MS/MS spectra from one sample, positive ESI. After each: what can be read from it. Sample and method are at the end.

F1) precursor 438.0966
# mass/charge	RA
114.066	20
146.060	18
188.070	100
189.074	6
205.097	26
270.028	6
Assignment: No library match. Ranked ion formulas (unconfirmed): C18H20N3O8S+ 0.59. Top candidate: [M+H]+ of C18H19N3O8S. Assuming C18H20N3O8S+: assigned ions: 270.028 C7H12NO8S+, 205.097 C11H13N2O2+, 188.070 C11H10NO2+, 146.060 C9H8NO+, 114.066 C4H8N3O+. RT = 52 s

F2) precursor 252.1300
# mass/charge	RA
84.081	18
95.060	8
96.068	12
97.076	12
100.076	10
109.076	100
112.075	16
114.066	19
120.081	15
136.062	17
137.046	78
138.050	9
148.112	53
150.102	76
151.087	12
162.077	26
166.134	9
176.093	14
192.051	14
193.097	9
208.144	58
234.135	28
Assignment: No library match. No confident formula. Fragments with one fitting formula: 166.134 C9H16N3+, 114.066 C4H8N3O+, 112.075 C6H10NO+, 109.076 C6H9N2+, 100.076 C5H10NO+, 97.076 C5H9N2+, 95.060 C5H7N2+, 84.081 C5H10N+. Often a marker: 84.081 (lysine or pipecolate immonium); isomers are possible. RT = 35 s

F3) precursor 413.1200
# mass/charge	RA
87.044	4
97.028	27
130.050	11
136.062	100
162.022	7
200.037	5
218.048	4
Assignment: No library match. Ranked ion formulas (unconfirmed): C18H17N6O6+ 0.17. Fragments with one fitting formula: 136.062 C5H6N5+, 130.050 C5H8NO3+, 97.028 C5H5O2+. Often a marker: 136.062 (protonated adenine); isomers are possible. RT = 30 s

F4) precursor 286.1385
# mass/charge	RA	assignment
72.081	5	C4H10N+
84.044	12	C4H6NO+
85.040	7	C3H5N2O+
86.097	10	C5H12N+
97.065	9	C6H9O+
111.080	10	C7H11O+
113.042	7
113.107	8	C6H13N2+
122.027	6
123.044	22	C7H7O2+
127.050	5	C5H7N2O2+
129.066	9	C5H9N2O2+
130.050	21	C5H8NO3+
139.075	5	C8H11O2+
141.102	61	C7H13N2O+
147.076	7	C5H11N2O3+
156.076	5	C6H10N3O2+
156.102	8	C8H14NO2+
169.097	19	C8H13N2O2+
198.041	5
211.108	100	C10H15N2O3+ (C2H5NO2 lost)
212.110	6
Assignment: C12H20N3O5+; most likely C12H19N3O5 as [M+H]+. No structure assigned. RT = 46 s

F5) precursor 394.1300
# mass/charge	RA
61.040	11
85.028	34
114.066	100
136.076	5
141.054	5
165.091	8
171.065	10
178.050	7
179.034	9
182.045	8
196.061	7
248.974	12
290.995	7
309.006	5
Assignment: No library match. No confident formula. Fragments with one fitting formula: 114.066 C4H8N3O+, 85.028 C4H5O2+. RT = 44 s

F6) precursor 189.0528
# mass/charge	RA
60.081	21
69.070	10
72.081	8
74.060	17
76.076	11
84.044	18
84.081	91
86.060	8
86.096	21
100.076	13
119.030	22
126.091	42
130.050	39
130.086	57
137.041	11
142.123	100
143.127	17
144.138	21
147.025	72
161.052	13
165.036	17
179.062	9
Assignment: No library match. No confident formula. Fragments with one fitting formula: 100.076 C5H10NO+, 86.060 C4H8NO+, 84.081 C5H10N+, 84.044 C4H6NO+, 74.060 C3H8NO+, 72.081 C4H10N+, 69.070 C5H9+, 60.081 C3H10N+. Often a marker: 84.081 (lysine or pipecolate immonium), 84.044 (glutamate or glutamine fragment); isomers are possible. RT = 23 s

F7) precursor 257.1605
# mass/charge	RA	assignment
112.050	100	C4H6N3O+
114.066	10	C4H8N3O+
125.071	6	C6H9N2O+
126.066	64	C5H8N3O+
142.086	6	C7H12NO2+
143.090	7
144.102	67	C7H14NO2+
Assignment: Best ion formula, uncertain: C11H21N4O3+. RT = 20 s

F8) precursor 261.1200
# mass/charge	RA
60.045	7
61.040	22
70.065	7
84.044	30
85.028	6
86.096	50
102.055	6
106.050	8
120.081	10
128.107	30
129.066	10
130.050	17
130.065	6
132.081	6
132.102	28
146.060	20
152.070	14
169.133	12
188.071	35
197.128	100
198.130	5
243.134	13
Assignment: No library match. No confident formula. Fragments with one fitting formula: 152.070 C8H10NO2+, 132.102 C6H14NO2+, 132.081 C9H10N+, 130.050 C5H8NO3+, 129.066 C5H9N2O2+, 128.107 C7H14NO+, 120.081 C8H10N+, 106.050 C3H8NO3+, 102.055 C4H8NO2+, 86.096 C5H12N+, 85.028 C4H5O2+, 84.044 C4H6NO+, 70.065 C4H8N+, 60.045 C2H6NO+. Often a marker: 86.096 (leucine or isoleucine immonium), 84.044 (glutamate or glutamine fragment); isomers are possible. RT = 70 s

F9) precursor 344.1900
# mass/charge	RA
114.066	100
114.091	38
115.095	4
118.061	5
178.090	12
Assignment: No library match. No confident formula. Fragments with one fitting formula: 114.091 C6H12NO+, 114.066 C4H8N3O+. RT = 31 s

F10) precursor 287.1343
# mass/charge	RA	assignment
70.065	22	C4H8N+
84.044	31	C4H6NO+
85.028	25	C4H5O2+
112.050	35	C4H6N3O+
116.071	94	C5H10NO2+
127.039	12	C6H7O3+
154.061	42	C6H8N3O2+
155.065	5
181.097	16	C9H13N2O2+
209.092	16	C10H13N2O3+ (CH6N2O2 lost)
227.103	100	C10H15N2O4+ (CH4N2O lost)
228.106	5
229.071	6
Assignment: C11H19N4O5+; most likely C11H18N4O5 as [M+H]+. No structure assigned. RT = 33 s

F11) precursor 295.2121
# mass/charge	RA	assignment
100.076	100	C5H10NO+
117.102	6	C5H13N2O+
121.028	7	C7H5O2+
130.050	5
137.060	7	C8H9O2+
179.118	85	C10H15N2O+
180.121	5
295.212	57	C15H27N4O2+ precursor
Assignment: C15H27N4O2+; most likely C15H26N4O2 as [M+H]+. No structure assigned. RT = 41 s

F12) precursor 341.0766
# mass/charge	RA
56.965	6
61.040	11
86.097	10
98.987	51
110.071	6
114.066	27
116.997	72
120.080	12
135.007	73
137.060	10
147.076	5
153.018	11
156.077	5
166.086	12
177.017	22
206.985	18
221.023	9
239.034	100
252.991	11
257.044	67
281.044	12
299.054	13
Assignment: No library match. No confident formula. Fragments with one fitting formula: 156.077 C6H10N3O2+, 147.076 C5H11N2O3+, 120.080 C8H10N+, 114.066 C4H8N3O+, 110.071 C5H8N3+, 86.097 C5H12N+. RT = 59 s

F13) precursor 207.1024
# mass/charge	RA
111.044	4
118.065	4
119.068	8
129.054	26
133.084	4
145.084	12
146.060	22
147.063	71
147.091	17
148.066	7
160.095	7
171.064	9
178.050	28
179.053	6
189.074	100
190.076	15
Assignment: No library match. No confident formula. Fragments with one fitting formula: 129.054 C6H9O3+. RT = 57 s

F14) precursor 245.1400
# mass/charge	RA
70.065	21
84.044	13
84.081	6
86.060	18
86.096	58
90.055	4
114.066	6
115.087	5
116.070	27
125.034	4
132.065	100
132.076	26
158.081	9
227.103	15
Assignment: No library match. No confident formula. Fragments with one fitting formula: 114.066 C4H8N3O+, 86.096 C5H12N+, 86.060 C4H8NO+, 84.081 C5H10N+, 84.044 C4H6NO+, 70.065 C4H8N+. Often a marker: 86.096 (leucine or isoleucine immonium), 70.065 (proline immonium); isomers are possible. RT = 21 s

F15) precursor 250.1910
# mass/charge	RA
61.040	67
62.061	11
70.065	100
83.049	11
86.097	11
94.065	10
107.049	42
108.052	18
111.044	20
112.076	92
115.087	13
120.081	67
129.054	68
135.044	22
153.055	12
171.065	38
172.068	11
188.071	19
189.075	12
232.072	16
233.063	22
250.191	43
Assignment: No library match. No confident formula. Fragments with one fitting formula: 120.081 C8H10N+, 115.087 C5H11N2O+, 112.076 C6H10NO+, 107.049 C7H7O+, 94.065 C6H8N+, 86.097 C5H12N+, 83.049 C5H7O+, 70.065 C4H8N+, 62.061 C2H8NO+. Often a marker: 120.081 (phenylalanine immonium), 70.065 (proline immonium); isomers are possible. RT = 48 s

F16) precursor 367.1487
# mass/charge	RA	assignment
85.028	26	C4H5O2+
100.076	27	C5H10NO+
114.066	100
120.081	36	C8H10N+
123.079	13
130.065	16	C9H8N+
144.081	21	C10H10N+
146.060	41	C9H8NO+
156.080	14	C11H10N+
166.086	18	C9H12NO2+
188.070	37	C11H10NO2+
192.065	43	C10H10NO3+
199.021	17
206.118	14	C12H16NO2+
229.097	46	C13H13N2O2+
235.110	13
250.107	12	C13H16NO4+
258.112	8	C15H16NO3+
304.158	13
332.112	16	C17H18NO6+ (H2O + NH3 lost)
349.139	16	C17H21N2O6+ (H2O lost)
367.149	15	C17H23N2O7+ precursor
Assignment: C17H23N2O7+; most likely C17H22N2O7 as [M+H]+. No structure assigned. RT = 57 s

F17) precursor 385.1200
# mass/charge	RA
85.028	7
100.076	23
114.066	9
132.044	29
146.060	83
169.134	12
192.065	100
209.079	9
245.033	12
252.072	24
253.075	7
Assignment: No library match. No confident formula. Fragments with one fitting formula: 169.134 C9H17N2O+, 114.066 C4H8N3O+, 100.076 C5H10NO+, 85.028 C4H5O2+. RT = 47 s

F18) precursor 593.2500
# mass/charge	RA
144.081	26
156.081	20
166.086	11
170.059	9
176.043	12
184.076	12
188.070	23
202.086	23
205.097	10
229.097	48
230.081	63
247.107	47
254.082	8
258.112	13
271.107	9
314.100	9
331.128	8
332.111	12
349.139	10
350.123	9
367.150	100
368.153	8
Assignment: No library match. No confident formula. Fragments with one fitting formula: 156.081 C11H10N+, 144.081 C10H10N+. RT = 29 s

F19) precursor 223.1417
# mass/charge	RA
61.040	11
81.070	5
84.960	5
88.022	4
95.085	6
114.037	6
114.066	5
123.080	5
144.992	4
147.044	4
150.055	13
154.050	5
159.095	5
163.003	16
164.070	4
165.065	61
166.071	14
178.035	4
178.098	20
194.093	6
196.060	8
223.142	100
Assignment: The ion is C10H20N2NaO2+. This ion alone may not settle the call. RT = 76 s

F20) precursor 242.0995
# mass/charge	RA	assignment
84.081	1	C5H10N+
87.044	1	C4H7O2+
109.076	1
110.035	1
111.055	1
112.037	11	C3H7NNaO2+
114.066	3
123.044	1	C7H7O2+
128.045	3
139.050	1
153.052	9	C6H10NaO3+ (C3H7NO2 lost)
157.061	1
165.054	1	C9H9O3+ (H8NNaO2 lost)
167.045	1
170.093	1
171.062	1	C6H12NaO4+ (C3H5NO lost)
194.079	1	C8H13NNaO3+ (CH4O2 lost)
196.096	1
197.164	1
224.088	11	C9H15NNaO4+ (H2O lost)
225.089	1
242.100	100	C9H17NNaO5+ precursor
Assignment: [M+Na]+ of C9H17NO5; probably pantothenic acid, CC(C)(CO)C(O)C(=O)NCCC(=O)O or a near isomer. RT = 32 s.
Candidates for C9H17NO5 [M+Na]+, with the chance of each: pantothenic acid, CC(C)(CO)C(O)C(=O)NCCC(=O)O (40%); none of these (60%)

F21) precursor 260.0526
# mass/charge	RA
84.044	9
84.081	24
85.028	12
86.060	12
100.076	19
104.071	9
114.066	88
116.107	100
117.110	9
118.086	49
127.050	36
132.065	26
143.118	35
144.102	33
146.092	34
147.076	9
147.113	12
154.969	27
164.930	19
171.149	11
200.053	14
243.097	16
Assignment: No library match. No confident formula. Fragments with one fitting formula: 132.065 C5H10NO3+, 127.050 C5H7N2O2+, 118.086 C5H12NO2+, 114.066 C4H8N3O+, 104.071 C4H10NO2+, 100.076 C5H10NO+, 86.060 C4H8NO+, 85.028 C4H5O2+, 84.044 C4H6NO+. RT = 18 s

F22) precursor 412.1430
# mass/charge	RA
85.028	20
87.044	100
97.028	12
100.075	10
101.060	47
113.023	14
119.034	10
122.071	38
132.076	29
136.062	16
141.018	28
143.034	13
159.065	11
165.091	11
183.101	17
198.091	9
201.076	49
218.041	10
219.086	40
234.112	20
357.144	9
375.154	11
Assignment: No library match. No confident formula. Fragments with one fitting formula: 143.034 C6H7O4+, 136.062 C5H6N5+, 122.071 C6H8N3+, 113.023 C5H5O3+, 101.060 C5H9O2+, 97.028 C5H5O2+, 87.044 C4H7O2+, 85.028 C4H5O2+. Often a marker: 136.062 (protonated adenine); isomers are possible. RT = 34 s

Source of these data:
Sample origin: Homo sapiens
Mass spectrometer: Q Exactive
Preparation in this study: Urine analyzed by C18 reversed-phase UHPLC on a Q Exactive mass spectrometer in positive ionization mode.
Method: C18 RP-UHPLC positive mode, Q Exactive
Clinical group: healthy
Material: urine
Project: SEED Grants - - Urine
Accession: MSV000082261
